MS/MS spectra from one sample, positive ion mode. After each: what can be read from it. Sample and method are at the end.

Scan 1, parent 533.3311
Major (15-100%): 515.3177 497.3081 387.2365 [C20H35O7+] 373.2215 [C19H33O7+] 245.1384 [C12H21O5+] 227.1275 [C12H19O4+] 217.1430 [C11H21O4+] 189.1116 [C9H17O4+] 175.0965 [C8H15O4+] 129.0905 [C7H13O2+] 125.0958 [C8H13O+] 111.0801 [C7H11O+] 107.0853 [C8H11+] 97.1009 [C7H13+] 95.0855 [C7H11+] 83.0856 [C6H11+] 81.0697 [C6H9+] 79.0543 [C6H7+]
Call: Best ion formula, uncertain: C27H49O10+. Retention time: 291 s.

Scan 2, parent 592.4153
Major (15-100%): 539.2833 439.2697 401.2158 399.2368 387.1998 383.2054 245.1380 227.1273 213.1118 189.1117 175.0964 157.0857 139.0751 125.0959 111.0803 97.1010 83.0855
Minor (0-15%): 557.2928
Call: Small ions: 157.0857 C8H13O3+, 125.0959 C8H13O+, 111.0803 C7H11O+, 97.1010 C7H13+, 83.0855 C6H11+. Retention time: 291 s.

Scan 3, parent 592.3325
Major (15-100%): 387.2004 [C19H31O8+] 245.1378 [C12H21O5+] 227.1275 [C12H19O4+] 213.1118 [C11H17O4+] 189.1118 [C9H17O4+] 143.0701 [C7H11O3+] 125.0959 [C8H13O+] 97.1011 [C7H13+] 83.0855 [C6H11+]
Minor (0-15%): 557.2939 [C28H45O11+ (loss of H2O + NH3)] 539.2830 [C28H43O10+ (loss of 2 H2O + NH3)] 415.2314 [C21H35O8+] 401.2163 [C20H33O8+] 383.2050 [C20H31O7+] 369.1904 [C19H29O7+] 199.0963 [C10H15O4+] 175.0964 [C8H15O4+] 111.0802 [C7H11O+]
Call: Best ion formula, uncertain: C28H50NO12+. Retention time: 292 s.

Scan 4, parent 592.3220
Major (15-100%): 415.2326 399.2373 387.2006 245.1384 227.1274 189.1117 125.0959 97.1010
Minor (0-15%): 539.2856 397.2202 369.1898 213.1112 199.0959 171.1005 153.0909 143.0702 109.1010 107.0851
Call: Formula candidates: C30H46N3O9+ (score 0.58, explains 93%); C28H51NO10P+ (score 0.16, explains 93%). If right, neutral C30H45N3O9, [M+H]+. Assuming C30H46N3O9+: peaks explained: 415.2326 C21H35O8+, 399.2373 C21H35O7+, 387.2006 C19H31O8+, 369.1898 C19H29O7+, 245.1384 C12H21O5+, 227.1274 C12H19O4+, 213.1112 C11H17O4+, 199.0959 C10H15O4+, 189.1117 C9H17O4+, 171.1005 C9H15O3+, 153.0909 C9H13O2+, 143.0702 C7H11O3+, 125.0959 C8H13O+, 109.1010 C8H13+, 107.0851 C8H11+, 97.1010 C7H13+. Retention time: 294 s.

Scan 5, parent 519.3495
Major (15-100%): 501.3222 403.2446 359.2426 [C19H35O6+] 217.1429 [C11H21O4+] 143.1063 [C8H15O2+] 125.0959 [C8H13O+] 119.0853 [C9H11+] 107.0850 [C8H11+] 105.0696 [C8H9+] 97.1011 [C7H13+] 93.0696 [C7H9+] 81.0699 [C6H9+] 79.0542 [C6H7+]
Minor (0-15%): 461.2890 421.2561 251.1236 123.0805 [C8H11O+] 109.0645 [C7H9O+]
Call: Best ion formula, uncertain: C27H51O9+. Retention time: 294 s.

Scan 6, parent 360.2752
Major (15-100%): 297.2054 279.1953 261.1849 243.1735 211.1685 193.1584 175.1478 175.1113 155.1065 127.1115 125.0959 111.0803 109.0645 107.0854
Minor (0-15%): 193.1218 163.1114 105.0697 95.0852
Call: Small ions: 155.1065 C9H15O2+, 127.1115 C8H15O+, 125.0959 C8H13O+, 111.0803 C7H11O+, 109.0645 C7H9O+, 107.0854 C8H11+, 105.0697 C8H9+, 95.0852 C7H11+. Formula candidates: C19H38NO5+ (score 0.49, explains 100%). Retention time: 295 s.

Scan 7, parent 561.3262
Major (15-100%): 543.3155 [C28H47O10+ (loss of H2O)] 525.3039 [C28H45O9+ (loss of 2 H2O)] 401.2160 [C20H33O8+] 387.2371 [C20H35O7+] 373.2209 [C19H33O7+] 369.2264 [C20H33O6+] 355.2110 [C19H31O6+] 245.1376 [C12H21O5+] 227.1274 [C12H19O4+] 213.1118 [C11H17O4+] 189.1118 [C9H17O4+] 175.0962 [C8H15O4+] 171.1018 [C9H15O3+] 125.0958 [C8H13O+] 111.0802 [C7H11O+] 107.0853 [C8H11+] 97.1010 [C7H13+] 83.0855 [C6H11+]
Call: Best ion formula, uncertain: C28H49O11+. Retention time: 296 s.

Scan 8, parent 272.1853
Major (15-100%): 211.2056 100.0755 [C5H10NO+]
Minor (0-15%): 254.2472 109.1011 104.0699 95.0857 91.0169
Call: Best ion formula, uncertain: C14H26NO4+. Estimated probability 0.56. Retention time: 298 s.

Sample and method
Species named by the depositors: Homo sapiens
Instrument: Q Exactive
Extract: ethanol
Material: surface swab
Setting: house
Title: Homechem LCMS data
Keywords: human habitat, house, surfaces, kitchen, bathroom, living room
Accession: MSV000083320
